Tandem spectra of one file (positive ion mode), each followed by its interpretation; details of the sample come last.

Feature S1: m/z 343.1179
strong (>30%): 149.024 [C8H5O3+] 279.105 [C18H15O3+ loss of CH2O2 + H2O] 177.092 [C11H13O2+]
medium (5-30%): 307.097 [C19H15O4+ loss of 2 H2O] 283.092 235.078 [C16H11O2+] 181.062 251.107 [C17H15O2+ loss of C2H4O4] 261.099 147.041
Identity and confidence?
C19H19O6+; most likely C19H18O6 as [M+H]+. No structure assigned. Retention 138 s.
Structure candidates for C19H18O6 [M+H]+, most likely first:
- Elmycin B, CC1CC(=O)C2=C(C1)C1OC1C1(O)C2C(=O)c2cccc(O)c2C1O: 32%
- CC1=CC(=O)C2C(C1)C1OC1C1(O)C(O)c3c(O)cccc3C(=O)C21: 4%
- not listed: 64%

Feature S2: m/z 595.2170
strong (>30%): 531.201 [C31H31O8+ loss of CH2O2 + H2O] 559.197 [C32H31O9+ loss of 2 H2O] 541.184 [C32H29O8+ loss of 3 H2O] 513.191 [C31H29O7+ loss of CH6O4] 529.187 [C31H29O8+ loss of CH6O3] 515.174 [C30H27O8+ loss of C2H8O3] 471.180 [C29H27O6+] 455.147
medium (5-30%): 532.204 475.174 [C28H27O7+]
What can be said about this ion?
Tentative composition C32H35O11+. Retention 172 s.

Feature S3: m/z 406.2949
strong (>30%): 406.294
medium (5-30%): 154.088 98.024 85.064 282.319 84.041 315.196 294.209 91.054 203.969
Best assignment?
Tentative composition C24H40NO4+. This scan alone may not settle the call. Retention 254 s.

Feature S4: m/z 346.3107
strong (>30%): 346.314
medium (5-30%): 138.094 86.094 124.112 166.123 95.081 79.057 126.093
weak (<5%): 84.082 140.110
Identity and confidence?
Ion formula C23H40NO+; adduct and structure open. This scan alone may not settle the call. Retention 259 s.

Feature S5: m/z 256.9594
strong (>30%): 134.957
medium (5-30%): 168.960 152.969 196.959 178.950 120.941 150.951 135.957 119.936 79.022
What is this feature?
Reads as inorganic or metal-containing ion. Retention 478 s.

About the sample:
Instrument: Maxis II HD Bruker q-TOF
This injection: run type: standard; material: (2S)-2-[(1S)-1-hydroxypentyl]-4-methoxy-2,3-dihydropyran-6-one
Study: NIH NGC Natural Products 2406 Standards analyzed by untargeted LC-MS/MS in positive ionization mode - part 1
